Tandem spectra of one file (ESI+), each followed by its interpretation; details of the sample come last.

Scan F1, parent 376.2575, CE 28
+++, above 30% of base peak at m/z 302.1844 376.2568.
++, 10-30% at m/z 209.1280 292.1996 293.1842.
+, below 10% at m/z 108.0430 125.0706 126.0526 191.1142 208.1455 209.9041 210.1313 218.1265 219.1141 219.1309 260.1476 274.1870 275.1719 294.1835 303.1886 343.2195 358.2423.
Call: [M+H]+ of C21H33N3O3; best candidate, uncertain: CC(C)(C)C(=O)Nc1cc(NC(=O)C(C)(C)C)cc(NC(=O)C(C)(C)C)c1. Class: Benzene and substituted derivatives. Retention 6.2 min.
Peak assignments: 376.2568 C21H34N3O3+ (precursor); 302.1844 C17H24N3O2+; 294.1835 C20H24NO+; 293.1842 C16H25N2O3+; 292.1996 C16H26N3O2+; 218.1265 C12H16N3O+; 209.1280 C11H17N2O2+; 125.0706 C6H9N2O+
Possible structures for C21H33N3O3 [M+H]+ (probability): 0.58 CC(C)(C)C(=O)Nc1cc(NC(=O)C(C)(C)C)cc(NC(=O)C(C)(C)C)c1; 0.42 not listed

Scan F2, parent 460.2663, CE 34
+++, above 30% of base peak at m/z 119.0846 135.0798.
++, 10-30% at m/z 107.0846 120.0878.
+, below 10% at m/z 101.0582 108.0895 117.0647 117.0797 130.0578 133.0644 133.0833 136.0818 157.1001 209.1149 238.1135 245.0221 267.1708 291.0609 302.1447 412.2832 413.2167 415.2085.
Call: Small ions: 135.0798 C9H11O+, 119.0846 C9H11+, 107.0846 C8H11+. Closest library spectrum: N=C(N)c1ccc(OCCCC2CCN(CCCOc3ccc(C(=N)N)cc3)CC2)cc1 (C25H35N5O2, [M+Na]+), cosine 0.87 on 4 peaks; too weak to name it. Retention 6.3 min.

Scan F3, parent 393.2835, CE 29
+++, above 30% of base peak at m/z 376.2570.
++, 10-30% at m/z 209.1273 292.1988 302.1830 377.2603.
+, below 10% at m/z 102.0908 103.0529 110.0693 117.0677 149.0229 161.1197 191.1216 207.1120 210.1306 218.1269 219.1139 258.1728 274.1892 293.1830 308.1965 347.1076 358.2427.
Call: [M+NH4]+ of C21H33N3O3; best candidate, uncertain: CC(C)(C)C(=O)Nc1cc(NC(=O)C(C)(C)C)cc(NC(=O)C(C)(C)C)c1. Class: Benzene and substituted derivatives. Retention 6.3 min.
Peak assignments: 376.2570 C21H34N3O3+; 209.1273 C11H17N2O2+; 207.1120 C11H15N2O2+
Possible structures for C21H33N3O3 [M+NH4]+ (probability): 0.65 CC(C)(C)C(=O)Nc1cc(NC(=O)C(C)(C)C)cc(NC(=O)C(C)(C)C)c1; 0.05 N-[3,5-bis(2-methylbutanoylamino)phenyl]-2-methylbutanamide, CCC(C)C(=O)Nc1cc(NC(=O)C(C)CC)cc(NC(=O)C(C)CC)c1; 0.30 not listed

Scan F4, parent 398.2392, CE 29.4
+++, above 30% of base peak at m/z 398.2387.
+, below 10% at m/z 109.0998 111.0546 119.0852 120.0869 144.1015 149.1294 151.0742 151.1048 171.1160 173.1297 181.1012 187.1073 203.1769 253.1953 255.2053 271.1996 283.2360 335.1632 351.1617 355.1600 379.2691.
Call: [M+Na]+ of C21H33N3O3; best candidate, uncertain: CC(C)(C)C(=O)Nc1cc(NC(=O)C(C)(C)C)cc(NC(=O)C(C)(C)C)c1. Class: Benzene and substituted derivatives. Another ion of the same compound would help confirm this. Retention 6.3 min.
Peak assignments: 398.2387 C21H33N3NaO3+ (precursor); 283.2360 C16H31N2O2+; 271.1996 C14H27N2O3+; 255.2053 C14H27N2O2+; 171.1160 C13H15+; 151.0742 C9H11O2+; 144.1015 C7H14NO2+; 119.0852 C9H11+; 111.0546 C5H7N2O+; 109.0998 C8H13+

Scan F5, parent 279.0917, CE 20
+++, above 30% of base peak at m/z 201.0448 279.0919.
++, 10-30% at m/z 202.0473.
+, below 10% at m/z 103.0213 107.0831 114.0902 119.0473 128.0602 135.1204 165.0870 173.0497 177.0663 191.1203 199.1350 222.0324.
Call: Likely Triphenylphosphine oxide, O=P(c1ccccc1)(c1ccccc1)c1ccccc1 (C18H15OP, [M+H]+). Class: Benzene and substituted derivatives. Retention 6.3 min.
Peak assignments: 279.0919 C18H16OP+ (precursor); 201.0448 C12H10OP+
Possible structures for C18H15OP [M+H]+ (probability): 0.72 Triphenylphosphine oxide, O=P(c1ccccc1)(c1ccccc1)c1ccccc1; 0.28 not listed

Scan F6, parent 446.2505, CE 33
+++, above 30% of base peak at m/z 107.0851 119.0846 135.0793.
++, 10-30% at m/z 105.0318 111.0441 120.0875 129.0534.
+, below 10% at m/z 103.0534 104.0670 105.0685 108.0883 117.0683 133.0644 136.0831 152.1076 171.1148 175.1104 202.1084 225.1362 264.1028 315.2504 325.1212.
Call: Small ions: 135.0793 C9H11O+, 129.0534 C6H9O3+, 119.0846 C9H11+, 107.0851 C8H11+. Retention 6.3 min.

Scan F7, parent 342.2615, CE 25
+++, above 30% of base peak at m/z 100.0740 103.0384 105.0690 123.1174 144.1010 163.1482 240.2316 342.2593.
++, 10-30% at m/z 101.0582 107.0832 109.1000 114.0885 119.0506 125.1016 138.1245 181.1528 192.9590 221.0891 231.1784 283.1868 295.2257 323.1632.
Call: Small ions: 144.1010 C7H14NO2+, 109.1000 C8H13+, 105.0690 C8H9+, 103.0384 C4H7O3+. Retention 6.3 min.

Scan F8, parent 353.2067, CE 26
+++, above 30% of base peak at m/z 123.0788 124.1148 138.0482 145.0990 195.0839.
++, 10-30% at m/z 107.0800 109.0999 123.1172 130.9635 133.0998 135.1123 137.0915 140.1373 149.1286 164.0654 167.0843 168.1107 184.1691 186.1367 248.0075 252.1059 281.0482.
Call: Composition C21H30NaO3+; not identified further. Another ion of the same compound would help confirm this. Much of the strong signal is not assigned to this ion. Retention 6.3 min.

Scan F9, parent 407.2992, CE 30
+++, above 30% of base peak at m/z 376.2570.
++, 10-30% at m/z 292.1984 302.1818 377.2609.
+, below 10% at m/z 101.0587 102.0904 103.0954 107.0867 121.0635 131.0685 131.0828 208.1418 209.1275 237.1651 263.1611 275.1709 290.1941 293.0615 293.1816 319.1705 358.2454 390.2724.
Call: Losses from the precursor: CH5N to 376.2570. Tentative formulas, best first: C22H39N4O3+ 0.68. Top candidate: [M+H]+ of C22H38N4O3. If C22H39N4O3+: assigned ions: 390.2724 C22H36N3O3+, 376.2570 C21H34N3O3+, 209.1275 C11H17N2O2+, 121.0635 C8H9O+. Retention 6.4 min.

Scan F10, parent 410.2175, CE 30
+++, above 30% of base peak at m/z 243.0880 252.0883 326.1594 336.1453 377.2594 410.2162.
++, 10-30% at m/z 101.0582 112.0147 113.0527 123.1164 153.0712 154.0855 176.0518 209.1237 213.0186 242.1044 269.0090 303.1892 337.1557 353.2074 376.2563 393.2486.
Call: Small ions: 154.0855 C8H12NO2+, 123.1164 C9H15+. Retention 6.4 min.

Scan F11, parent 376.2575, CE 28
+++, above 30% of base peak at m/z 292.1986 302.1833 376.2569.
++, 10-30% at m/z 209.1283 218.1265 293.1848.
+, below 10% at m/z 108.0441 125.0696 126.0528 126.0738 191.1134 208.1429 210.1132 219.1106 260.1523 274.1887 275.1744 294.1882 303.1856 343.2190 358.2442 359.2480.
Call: Composition C21H34N3O3+; not identified further. Retention 6.4 min.

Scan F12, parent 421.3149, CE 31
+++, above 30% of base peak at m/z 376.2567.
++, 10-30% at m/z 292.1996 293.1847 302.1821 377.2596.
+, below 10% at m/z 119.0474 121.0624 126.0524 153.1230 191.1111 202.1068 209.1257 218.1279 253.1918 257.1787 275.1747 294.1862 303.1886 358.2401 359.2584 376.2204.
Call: Losses from the precursor: C2H7N to 376.2567. Tentative formulas, best first: C23H41N4O3+ 0.31. Retention 6.4 min.

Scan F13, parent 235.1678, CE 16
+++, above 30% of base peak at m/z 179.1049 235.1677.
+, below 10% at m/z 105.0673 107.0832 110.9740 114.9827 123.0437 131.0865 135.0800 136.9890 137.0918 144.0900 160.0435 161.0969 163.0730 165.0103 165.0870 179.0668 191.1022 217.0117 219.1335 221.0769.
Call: Ion C15H23O2+, likely [M+H]+ of C15H22O2; structure open. Retention 6.4 min.
Peak assignments: 235.1677 C15H23O2+ (precursor); 179.1049 C11H15O2+; 135.0800 C9H11O+; 123.0437 C7H7O2+

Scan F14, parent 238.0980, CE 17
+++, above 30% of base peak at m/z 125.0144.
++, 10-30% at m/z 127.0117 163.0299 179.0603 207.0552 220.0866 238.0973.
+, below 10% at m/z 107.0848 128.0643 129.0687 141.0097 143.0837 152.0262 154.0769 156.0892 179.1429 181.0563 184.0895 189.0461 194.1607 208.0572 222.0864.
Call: Likely Ketamine, CNC1(c2ccccc2Cl)CCCCC1=O (C13H16ClNO, [M+H]+). Class: Benzene and substituted derivatives. Retention 6.4 min.
Peak assignments: 238.0973 C13H17ClNO+ (precursor); 220.0866 C13H15ClN+; 207.0552 C12H12ClO+; 179.0603 C11H12Cl+; 163.0299 C10H8Cl+; 143.0837 C11H11+; 141.0097 C7H6ClO+; 129.0687 C10H9+; 125.0144 C7H6Cl+ chlorobenzyl
Possible structures for C13H16ClNO [M+H]+ (probability): 0.73 Ketamine, CNC1(c2ccccc2Cl)CCCCC1=O; 0.27 not listed

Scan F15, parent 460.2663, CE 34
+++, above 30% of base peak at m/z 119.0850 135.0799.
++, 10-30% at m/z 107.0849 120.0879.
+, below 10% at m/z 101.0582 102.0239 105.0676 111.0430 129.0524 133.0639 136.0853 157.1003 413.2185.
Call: Small ions: 135.0799 C9H11O+, 119.0850 C9H11+, 111.0430 C6H7O2+, 107.0849 C8H11+. Retention 6.5 min.

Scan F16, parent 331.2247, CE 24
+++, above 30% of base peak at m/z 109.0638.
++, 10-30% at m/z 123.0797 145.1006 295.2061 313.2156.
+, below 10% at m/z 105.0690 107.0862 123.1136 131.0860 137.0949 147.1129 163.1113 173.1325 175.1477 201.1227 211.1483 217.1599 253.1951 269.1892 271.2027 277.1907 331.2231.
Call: [M+H]+ of C21H30O3; best candidate, uncertain: hydroxyprogesterone, CC(=O)C1(O)CCC2C3CCC4=CC(=O)CCC4(C)C3CCC21C. Class: Steroids and steroid derivatives. Retention 6.5 min.
Peak assignments: 331.2231 C21H31O3+ (precursor); 269.1892 C19H25O+; 175.1477 C13H19+; 163.1113 C11H15O+; 145.1006 C11H13+; 137.0949 C9H13O+; 123.0797 C8H11O+; 109.0638 C7H9O+; 105.0690 C8H9+
Possible structures for C21H30O3 [M+H]+ (probability): 0.54 hydroxyprogesterone, CC(=O)C1(O)CCC2C3CCC4=CC(=O)CCC4(C)C3CCC21C; 0.11 16alpha-hydroxyprogesterone, CC(=O)C1C(O)CC2C3CCC4=CC(=O)CCC4(C)C3CCC21C; 0.05 CC(=O)C1CCC2(O)C3CCC4=CC(=O)CCC4(C)C3CCC12C; 0.05 CC(=O)C1(O)CC(C)C2C3CCC4=CC(=O)CCC4C3CCC21C; 0.03 15beta-Hydroxyprogesterone, CC(=O)C1CC(O)C2C3CCC4=CC(=O)CCC4(C)C3CCC12C; 0.22 not listed

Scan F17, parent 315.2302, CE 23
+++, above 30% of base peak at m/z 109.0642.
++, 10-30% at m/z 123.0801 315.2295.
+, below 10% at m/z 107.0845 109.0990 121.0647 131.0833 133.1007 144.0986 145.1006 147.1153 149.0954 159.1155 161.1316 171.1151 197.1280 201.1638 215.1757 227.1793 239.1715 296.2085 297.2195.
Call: [M+H]+ of C21H30O2; probably progesterone, CC(=O)C1CCC2C3CCC4=CC(=O)CCC4(C)C3CCC12C or a near isomer. Class: Steroids and steroid derivatives. Retention 6.5 min.
Peak assignments: 315.2295 C21H31O2+ (precursor); 297.2195 C21H29O+; 161.1316 C12H17+; 159.1155 C12H15+; 147.1153 C11H15+; 145.1006 C11H13+; 133.1007 C10H13+; 123.0801 C8H11O+; 121.0647 C8H9O+; 109.0642 C7H9O+
Possible structures for C21H30O2 [M+H]+ (probability): 0.28 progesterone, CC(=O)C1CCC2C3CCC4=CC(=O)CCC4(C)C3CCC12C; 0.08 C=C1CCC(O)CC1=CC=C1CCCC2(C)C(C(C)=O)CCC12; 0.07 CC(=O)C1CCC2C1CCC1(C)C2CCC2=CC(=O)CCC21C; 0.04 CC(C)C12CCC3C(CCC4=CC(=O)CCC43C)C1CCC2=O; 0.53 not listed

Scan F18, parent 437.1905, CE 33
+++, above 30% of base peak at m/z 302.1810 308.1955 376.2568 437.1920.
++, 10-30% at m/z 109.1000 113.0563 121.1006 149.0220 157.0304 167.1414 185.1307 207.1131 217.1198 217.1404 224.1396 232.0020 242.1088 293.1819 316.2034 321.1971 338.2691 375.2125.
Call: Small ions: 149.0220 C8H5O3+, 121.1006 C9H13+, 109.1000 C8H13+. Retention 6.5 min.

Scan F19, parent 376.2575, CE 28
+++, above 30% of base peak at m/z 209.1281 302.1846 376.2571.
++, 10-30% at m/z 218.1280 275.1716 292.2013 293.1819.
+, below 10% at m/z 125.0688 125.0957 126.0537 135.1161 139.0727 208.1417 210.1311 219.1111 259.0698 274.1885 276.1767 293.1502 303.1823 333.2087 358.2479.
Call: [M+H]+ of C21H33N3O3; best candidate, uncertain: CC(C)(C)C(=O)Nc1cc(NC(=O)C(C)(C)C)cc(NC(=O)C(C)(C)C)c1. Class: Benzene and substituted derivatives. Retention 6.6 min.
Peak assignments: 376.2571 C21H34N3O3+ (precursor); 302.1846 C17H24N3O2+; 292.2013 C18H28O3+•; 219.1111 C12H15N2O2+; 218.1280 C12H16N3O+; 209.1281 C11H17N2O2+; 135.1161 C10H15+; 126.0537 C6H8NO2+; 125.0957 C8H13O+
Possible structures for C21H33N3O3 [M+H]+ (probability): 0.56 CC(C)(C)C(=O)Nc1cc(NC(=O)C(C)(C)C)cc(NC(=O)C(C)(C)C)c1; 0.44 not listed

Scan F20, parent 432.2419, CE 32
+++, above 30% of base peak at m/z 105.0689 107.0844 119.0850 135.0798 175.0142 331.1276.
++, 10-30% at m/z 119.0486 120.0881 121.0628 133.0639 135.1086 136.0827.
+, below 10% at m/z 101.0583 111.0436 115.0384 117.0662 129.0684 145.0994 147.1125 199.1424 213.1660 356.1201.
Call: Best ion formula, uncertain: C17H38NO11+. This spectrum alone may not be enough to confirm it. Retention 6.6 min.
Peak assignments: 145.0994 C11H13+; 135.0798 C9H11O+; 133.0639 C9H9O+; 129.0684 C10H9+; 119.0850 C9H11+; 119.0486 C8H7O+; 115.0384 C5H7O3+; 111.0436 C6H7O2+; 107.0844 C8H11+; 105.0689 C8H9+; 101.0583 C5H9O2+

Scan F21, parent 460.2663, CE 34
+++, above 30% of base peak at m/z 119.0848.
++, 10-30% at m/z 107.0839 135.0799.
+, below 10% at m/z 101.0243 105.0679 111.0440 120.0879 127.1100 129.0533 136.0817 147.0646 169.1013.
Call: Small ions: 135.0799 C9H11O+, 119.0848 C9H11+. Retention 6.6 min.

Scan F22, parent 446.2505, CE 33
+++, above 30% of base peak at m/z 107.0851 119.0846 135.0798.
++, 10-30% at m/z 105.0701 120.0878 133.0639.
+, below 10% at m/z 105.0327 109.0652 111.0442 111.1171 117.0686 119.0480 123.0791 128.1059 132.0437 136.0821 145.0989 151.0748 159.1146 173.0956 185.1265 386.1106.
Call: Small ions: 151.0748 C9H11O2+, 135.0798 C9H11O+, 119.0846 C9H11+, 119.0480 C8H7O+, 117.0686 C9H9+, 107.0851 C8H11+. Retention 6.7 min.

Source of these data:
Species: Homo sapiens
Instrument: Agilent 6550 QTOF
Sample: material: follicular fluid; method: RPLC positive mode; sample source: Follicular fluid; fertility status: Control
Dataset: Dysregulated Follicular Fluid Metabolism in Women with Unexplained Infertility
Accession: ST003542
